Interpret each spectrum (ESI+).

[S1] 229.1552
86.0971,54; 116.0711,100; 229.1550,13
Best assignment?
[M+H]+ of C11H20N2O3; a weak lead is H-Ile-Pro-OH, CCC(C)C(N)C(=O)N1CCCC1C(=O)O or something close to it. Eluted at 150 s.
Peaks:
229.1550 C11H21N2O3+ precursor
116.0711 C5H10NO2+
86.0971 C5H12N+
Chance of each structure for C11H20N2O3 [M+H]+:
H-Ile-Pro-OH, CCC(C)C(N)C(=O)N1CCCC1C(=O)O: 0.39
Leucylproline, CC(C)CC(N)C(=O)N1CCCC1C(=O)O: 0.11
none of these: 0.50

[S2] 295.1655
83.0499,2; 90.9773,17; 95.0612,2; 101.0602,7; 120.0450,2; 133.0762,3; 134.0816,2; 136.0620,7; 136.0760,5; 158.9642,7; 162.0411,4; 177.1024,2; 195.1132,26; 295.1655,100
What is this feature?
[M+H]+ of C15H22N2O4; probably H-Tyr-Leu-OH, CC(C)CC(NC(=O)C(N)Cc1ccc(O)cc1)C(=O)O or a near isomer. A better scan would help confirm this. Eluted at 193 s.
Peaks:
295.1655 C15H23N2O4+ precursor
195.1132 C10H15N2O2+
177.1024 C10H13N2O+
136.0760 C8H10NO+
134.0816 C5H12NO3+
133.0762 C8H9N2+
120.0450 C7H6NO+
101.0602 C5H9O2+
95.0612 C5H7N2+
83.0499 C5H7O+
Chance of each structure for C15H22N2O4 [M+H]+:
H-Tyr-Ile-OH, CCC(C)C(NC(=O)C(N)Cc1ccc(O)cc1)C(=O)O: 0.14
H-Tyr-Leu-OH, CC(C)CC(NC(=O)C(N)Cc1ccc(O)cc1)C(=O)O: 0.08
none of these: 0.78

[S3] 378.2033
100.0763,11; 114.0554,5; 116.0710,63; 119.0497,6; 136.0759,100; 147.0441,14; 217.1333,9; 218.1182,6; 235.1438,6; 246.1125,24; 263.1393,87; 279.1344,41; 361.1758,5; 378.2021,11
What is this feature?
[M+H]+ of C19H27N3O5; a weak lead is Val-Tyr-Pro, CC(C)C(N)C(=O)NC(Cc1ccc(O)cc1)C(=O)N1CCCC1C(=O)O or something close to it. Class: Carboxylic acids and derivatives. Eluted at 180 s.
Peaks:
378.2021 C19H28N3O5+ precursor
361.1758 C19H25N2O5+
279.1344 C14H19N2O4+
263.1393 C14H19N2O3+
246.1125 C14H16NO3+
218.1182 C13H16NO2+
147.0441 C9H7O2+
136.0759 C8H10NO+
119.0497 C8H7O+
116.0710 C5H10NO2+
114.0554 C5H8NO2+
100.0763 C5H10NO+
Chance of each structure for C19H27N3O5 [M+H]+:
Val-Tyr-Pro, CC(C)C(N)C(=O)NC(Cc1ccc(O)cc1)C(=O)N1CCCC1C(=O)O: 0.13
NCCCCC(=O)NC(Cc1ccc(O)cc1)C(=O)N1CCCC1C(=O)O (in silico): 0.11
Tyr-Val-Pro, CC(C)C(NC(=O)C(N)Cc1ccc(O)cc1)C(=O)N1CCCC1C(=O)O: 0.07
none of these: 0.69

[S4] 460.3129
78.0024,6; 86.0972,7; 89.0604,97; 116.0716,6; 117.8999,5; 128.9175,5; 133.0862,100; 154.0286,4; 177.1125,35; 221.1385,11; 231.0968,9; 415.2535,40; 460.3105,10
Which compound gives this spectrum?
[M+NH4]+ of C20H42O10; best candidate, uncertain: PEG-10EO, CCOCCOCCOCCOCCOCCOCCOCCOCCOCCO. Eluted at 227 s.
Peaks:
460.3105 C20H46NO10+ precursor
415.2535 C18H39O10+
221.1385 C10H21O5+
177.1125 C8H17O4+
133.0862 C6H13O3+
89.0604 C4H9O2+
Chance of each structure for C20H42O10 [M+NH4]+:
PEG-10EO, CCOCCOCCOCCOCCOCCOCCOCCOCCOCCO: 0.53
none of these: 0.47

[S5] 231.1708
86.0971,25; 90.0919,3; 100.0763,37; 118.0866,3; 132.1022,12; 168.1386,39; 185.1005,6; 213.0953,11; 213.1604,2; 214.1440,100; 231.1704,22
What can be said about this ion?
[M+H]+ of C11H22N2O3; a weak lead is 2-(5-aminopentanoylamino)-4-methylpentanoic acid, CC(C)CC(NC(=O)CCCCN)C(=O)O or something close to it. Class: Carboxylic acids and derivatives. Eluted at 163 s.
Peaks:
231.1704 C11H23N2O3+ precursor
214.1440 C11H20NO3+
168.1386 C10H18NO+
132.1022 C6H14NO2+
100.0763 C5H10NO+
86.0971 C5H12N+
Chance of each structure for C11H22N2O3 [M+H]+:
2-(5-aminopentanoylamino)-4-methylpentanoic acid, CC(C)CC(NC(=O)CCCCN)C(=O)O: 0.64
none of these: 0.36

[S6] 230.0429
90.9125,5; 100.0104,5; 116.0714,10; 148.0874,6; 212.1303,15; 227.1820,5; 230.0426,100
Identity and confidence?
Ion formula C10H9NNaO4+; adduct and structure open. Another ion of the same compound would help confirm this. Eluted at 193 s.

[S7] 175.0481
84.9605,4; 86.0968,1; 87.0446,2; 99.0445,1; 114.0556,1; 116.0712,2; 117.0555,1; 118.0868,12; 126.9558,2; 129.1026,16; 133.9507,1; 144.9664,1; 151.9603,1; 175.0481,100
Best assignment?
Ion formula C7H8N2NaO2+; adduct and structure open. Another ion of the same compound would help confirm this. Eluted at 38 s.

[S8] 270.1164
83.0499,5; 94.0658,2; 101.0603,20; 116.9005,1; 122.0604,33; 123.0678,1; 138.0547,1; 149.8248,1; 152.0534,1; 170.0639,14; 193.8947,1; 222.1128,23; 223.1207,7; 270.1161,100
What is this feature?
Losses from the precursor: CH4S to 222.1128. Tentative formulas, best first: C13H20NO3S+, score 0.84. The first would be C13H19NO3S as [M+H]+. Under C13H20NO3S+: fragment formulas: 222.1128 C12H16NO3+, 170.0639 C8H12NOS+, 122.0604 C7H8NO+, 101.0603 C5H9O2+, 94.0658 C6H8N+, 83.0499 C5H7O+. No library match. Eluted at 135 s.

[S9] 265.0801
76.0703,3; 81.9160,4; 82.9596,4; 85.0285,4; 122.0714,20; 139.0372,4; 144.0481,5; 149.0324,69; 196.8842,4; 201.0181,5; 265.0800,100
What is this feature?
Likely Thymidine, Cc1cn(C2CC(O)C(CO)O2)c(=O)[nH]c1=O (C10H14N2O5, [M+Na]+). Eluted at 50 s.
Peaks:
265.0800 C10H14N2NaO5+ precursor
149.0324 C5H6N2NaO2+
139.0372 C5H8NaO3+
85.0285 C4H5O2+
Chance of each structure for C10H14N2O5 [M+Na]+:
Thymidine, Cc1cn(C2CC(O)C(CO)O2)c(=O)[nH]c1=O: 0.76
none of these: 0.24

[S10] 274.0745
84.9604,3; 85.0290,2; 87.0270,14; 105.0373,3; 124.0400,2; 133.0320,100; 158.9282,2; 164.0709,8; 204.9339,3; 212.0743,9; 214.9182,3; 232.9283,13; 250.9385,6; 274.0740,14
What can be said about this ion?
Best ion formula, uncertain: C11H16NO5S+. Eluted at 146 s.
Peaks:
274.0740 C11H16NO5S+ precursor
212.0743 C10H14NO2S+
164.0709 C9H10NO2+
133.0320 C5H9O2S+
87.0270 C4H7S+

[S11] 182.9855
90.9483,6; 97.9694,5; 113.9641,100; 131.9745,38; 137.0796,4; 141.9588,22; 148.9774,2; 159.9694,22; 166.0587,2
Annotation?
Likely inorganic or metal-containing ion. Eluted at 28 s.

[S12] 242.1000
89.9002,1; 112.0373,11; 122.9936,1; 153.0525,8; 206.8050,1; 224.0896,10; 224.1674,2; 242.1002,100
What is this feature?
Likely pantothenic acid, CC(C)(CO)C(O)C(=O)NCCC(=O)O (C9H17NO5, [M+Na]+). Eluted at 85 s.
Peaks:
242.1002 C9H17NNaO5+ precursor
224.0896 C9H15NNaO4+
153.0525 C6H10NaO3+
112.0373 C3H7NNaO2+
Chance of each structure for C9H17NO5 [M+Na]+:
pantothenic acid, CC(C)(CO)C(O)C(=O)NCCC(=O)O: 0.84
none of these: 0.16

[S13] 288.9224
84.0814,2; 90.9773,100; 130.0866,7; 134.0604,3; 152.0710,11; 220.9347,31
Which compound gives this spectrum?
Likely inorganic or metal-containing ion. A better scan would help confirm this. Eluted at 180 s.

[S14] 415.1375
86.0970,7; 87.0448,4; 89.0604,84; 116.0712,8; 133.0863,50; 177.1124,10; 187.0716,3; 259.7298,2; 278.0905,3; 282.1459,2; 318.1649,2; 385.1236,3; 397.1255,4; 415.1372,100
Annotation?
Small ions: 133.0863 C6H13O3+, 116.0712 C5H10NO2+, 89.0604 C4H9O2+, 86.0970 C5H12N+. Tentative formulas, best first: C16H24N4O7P+, score 0.13. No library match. Eluted at 228 s.

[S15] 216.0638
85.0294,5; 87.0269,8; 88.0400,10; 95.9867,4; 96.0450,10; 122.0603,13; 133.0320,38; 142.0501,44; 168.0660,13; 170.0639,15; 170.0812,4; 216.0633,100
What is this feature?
Small ions: 168.0660 C8H10NO3+, 142.0501 C6H8NO3+, 122.0603 C7H8NO+, 96.0450 C5H6NO+, 88.0400 C3H6NO2+, 85.0294 C4H5O2+. Formula: undetermined. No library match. Eluted at 206 s.

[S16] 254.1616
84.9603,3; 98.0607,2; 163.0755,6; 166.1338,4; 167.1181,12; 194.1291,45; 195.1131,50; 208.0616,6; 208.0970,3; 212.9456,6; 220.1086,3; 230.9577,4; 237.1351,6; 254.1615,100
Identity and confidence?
[M+H]+ of C11H19N5O2; a weak lead is Verpacamide A, NC(N)=NCCCC1NC(=O)C2CCCN2C1=O or something close to it. Eluted at 43 s.
Peaks:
254.1615 C11H20N5O2+ precursor
237.1351 C11H17N4O2+
195.1131 C10H15N2O2+
194.1291 C10H16N3O+
167.1181 C9H15N2O+
166.1338 C9H16N3+
98.0607 C5H8NO+
Chance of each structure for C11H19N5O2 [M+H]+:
Verpacamide A, NC(N)=NCCCC1NC(=O)C2CCCN2C1=O: 0.56
none of these: 0.44

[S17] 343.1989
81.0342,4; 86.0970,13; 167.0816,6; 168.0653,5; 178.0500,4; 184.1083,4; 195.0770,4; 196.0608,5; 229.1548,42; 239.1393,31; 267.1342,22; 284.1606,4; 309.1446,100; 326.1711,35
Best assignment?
Best ion formula, uncertain: C15H27N4O5+. Eluted at 213 s.
Peaks:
326.1711 C15H24N3O5+
267.1342 C13H19N2O4+
239.1393 C12H19N2O3+
229.1548 C11H21N2O3+
196.0608 C9H10NO4+
195.0770 C9H11N2O3+
184.1083 C8H14N3O2+
178.0500 C9H8NO3+
168.0653 C8H10NO3+
167.0816 C8H11N2O2+
86.0970 C5H12N+

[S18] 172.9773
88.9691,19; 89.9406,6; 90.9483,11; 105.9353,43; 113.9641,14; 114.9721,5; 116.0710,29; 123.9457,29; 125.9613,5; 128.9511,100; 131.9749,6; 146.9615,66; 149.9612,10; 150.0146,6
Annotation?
Likely inorganic or metal-containing ion. Eluted at 28 s.

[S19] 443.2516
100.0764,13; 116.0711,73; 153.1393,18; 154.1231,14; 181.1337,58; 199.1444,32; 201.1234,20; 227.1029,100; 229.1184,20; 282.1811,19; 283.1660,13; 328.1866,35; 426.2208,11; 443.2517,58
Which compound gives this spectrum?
Likely formula C20H34N4O7 ([M+H]+, ion C20H35N4O7+). Class: Carboxylic acids and derivatives. Eluted at 173 s.
Peaks:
443.2517 C20H35N4O7+ precursor
328.1866 C15H26N3O5+
283.1660 C14H23N2O4+
282.1811 C14H24N3O3+
229.1184 C10H17N2O4+
227.1029 C10H15N2O4+
201.1234 C9H17N2O3+
199.1444 C10H19N2O2+
181.1337 C10H17N2O+
154.1231 C9H16NO+
153.1393 C9H17N2+
116.0711 C5H10NO2+
100.0764 C5H10NO+

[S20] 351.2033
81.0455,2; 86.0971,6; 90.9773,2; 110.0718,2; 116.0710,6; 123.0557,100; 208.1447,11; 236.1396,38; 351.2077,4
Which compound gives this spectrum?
Likely formula C17H26N4O4 ([M+H]+, ion C17H27N4O4+). Class: Carboxylic acids and derivatives. Eluted at 223 s.
Peaks:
351.2077 C17H27N4O4+ precursor
236.1396 C12H18N3O2+
208.1447 C11H18N3O+
123.0557 C6H7N2O+
116.0710 C5H10NO2+
86.0971 C5H12N+

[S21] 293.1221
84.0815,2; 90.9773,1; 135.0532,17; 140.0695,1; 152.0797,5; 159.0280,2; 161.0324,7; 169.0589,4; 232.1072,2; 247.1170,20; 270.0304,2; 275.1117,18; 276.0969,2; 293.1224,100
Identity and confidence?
Likely formula C11H18N4O4 ([M+Na]+, ion C11H18N4NaO4+). Class: Carboxylic acids and derivatives. A better scan would help confirm this. Eluted at 41 s.
Peaks:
293.1224 C11H18N4NaO4+ precursor
276.0969 C11H15N3NaO4+
275.1117 C11H16N4NaO3+
247.1170 C10H16N4NaO2+
232.1072 C10H15N3NaO2+
169.0589 C5H10N2NaO3+
161.0324 C6H6N2NaO2+
159.0280 C5H4N4NaO+
152.0797 C5H11N3NaO+
135.0532 C5H8N2NaO+
84.0815 C5H10N+

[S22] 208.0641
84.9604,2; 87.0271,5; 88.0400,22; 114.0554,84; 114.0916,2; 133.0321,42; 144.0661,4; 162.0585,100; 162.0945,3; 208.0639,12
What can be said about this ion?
Likely 2-(carboxymethylamino)-4-methylsulfanylbutanoic acid, CSCCC(NCC(=O)O)C(=O)O (C7H13NO4S, [M+H]+). Eluted at 31 s.
Peaks:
208.0639 C7H14NO4S+ precursor
162.0585 C6H12NO2S+
133.0321 C5H9O2S+ (*C(CCSC)C(=O)O)
114.0554 C5H8NO2+
88.0400 C3H6NO2+
87.0271 C4H7S+
Chance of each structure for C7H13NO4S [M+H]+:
2-(carboxymethylamino)-4-methylsulfanylbutanoic acid, CSCCC(NCC(=O)O)C(=O)O: 0.74
none of these: 0.26

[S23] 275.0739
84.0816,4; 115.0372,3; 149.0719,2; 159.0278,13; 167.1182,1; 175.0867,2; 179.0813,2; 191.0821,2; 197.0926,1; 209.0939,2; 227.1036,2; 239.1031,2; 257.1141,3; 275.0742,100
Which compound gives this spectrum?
Small ions: 84.0816 C5H10N+. Formula: undetermined. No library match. Eluted at 31 s.

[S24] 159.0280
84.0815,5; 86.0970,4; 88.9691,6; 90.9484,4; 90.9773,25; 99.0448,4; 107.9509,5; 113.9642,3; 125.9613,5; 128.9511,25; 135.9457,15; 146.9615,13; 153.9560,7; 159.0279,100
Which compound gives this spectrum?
Likely inorganic or metal-containing ion. Eluted at 33 s.

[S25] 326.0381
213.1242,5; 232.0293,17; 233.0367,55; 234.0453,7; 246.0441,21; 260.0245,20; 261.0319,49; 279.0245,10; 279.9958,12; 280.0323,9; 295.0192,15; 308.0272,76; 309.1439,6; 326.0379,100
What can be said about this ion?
Likely Urothion, CSc1c(C(O)CO)sc2nc3nc(N)[nH]c(=O)c3nc12 (C11H11N5O3S2, [M+H]+). Eluted at 176 s.
Peaks:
326.0379 C11H12N5O3S2+ precursor
308.0272 C11H10N5O2S2+
295.0192 C10H9N5O2S2+•
280.0323 C10H10N5OS2+
279.9958 C9H6N5O2S2+
279.0245 C10H9N5OS2+•
261.0319 C10H7N5O2S+•
260.0245 C10H6N5O2S+
234.0453 C9H8N5OS+
233.0367 C9H7N5OS+•
232.0293 C9H6N5OS+
Chance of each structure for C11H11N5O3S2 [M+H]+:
Urothion, CSc1c(C(O)CO)sc2nc3nc(N)[nH]c(=O)c3nc12: 0.76
none of these: 0.24

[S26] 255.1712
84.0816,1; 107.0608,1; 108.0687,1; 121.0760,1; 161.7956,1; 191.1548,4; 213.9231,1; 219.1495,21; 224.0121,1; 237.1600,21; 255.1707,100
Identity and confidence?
Likely formula C13H22N2O3 ([M+H]+, ion C13H23N2O3+). Eluted at 201 s.
Peaks:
255.1707 C13H23N2O3+ precursor
237.1600 C13H21N2O2+
219.1495 C13H19N2O+
191.1548 C12H19N2+
Chance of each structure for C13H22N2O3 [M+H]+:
O=C(O)CCCCCCCCC(O)c1cnc[nH]1 (in silico): 0.11
none of these: 0.89

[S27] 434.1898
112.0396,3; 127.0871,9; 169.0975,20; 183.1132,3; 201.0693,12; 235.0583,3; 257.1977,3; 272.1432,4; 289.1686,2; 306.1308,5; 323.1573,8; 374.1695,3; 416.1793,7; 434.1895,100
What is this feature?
Likely formula C17H31N5O4S2 ([M+H]+, ion C17H32N5O4S2+). Eluted at 49 s.
Peaks:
434.1895 C17H32N5O4S2+ precursor
416.1793 C17H30N5O3S2+
374.1695 C15H28N5O2S2+
323.1573 C12H27N4O2S2+
306.1308 C12H24N3O2S2+
272.1432 C12H22N3O2S+
257.1977 C12H25N4O2+
201.0693 C8H13N2O2S+
183.1132 C9H15N2O2+
169.0975 C8H13N2O2+
127.0871 C6H11N2O+
112.0396 C5H6NO2+

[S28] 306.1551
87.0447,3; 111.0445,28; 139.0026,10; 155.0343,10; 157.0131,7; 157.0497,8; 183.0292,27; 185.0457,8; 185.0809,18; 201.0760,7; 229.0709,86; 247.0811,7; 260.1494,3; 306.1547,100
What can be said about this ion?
Best ion formula, uncertain: C13H24NO7+. Eluted at 56 s.
Peaks:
306.1547 C13H24NO7+ precursor
247.0811 C10H15O7+
229.0709 C10H13O6+
201.0760 C9H13O5+
185.0809 C9H13O4+
157.0497 C7H9O4+
157.0131 C6H5O5+
155.0343 C7H7O4+
111.0445 C6H7O2+

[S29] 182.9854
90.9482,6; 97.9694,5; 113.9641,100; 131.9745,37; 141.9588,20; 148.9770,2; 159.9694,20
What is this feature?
Likely inorganic or metal-containing ion. Eluted at 116 s.

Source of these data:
Instrument: Q Exactive
Run type: blank
Method: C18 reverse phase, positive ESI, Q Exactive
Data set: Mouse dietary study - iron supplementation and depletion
Keywords: Dietary study, iron, metals
Accession: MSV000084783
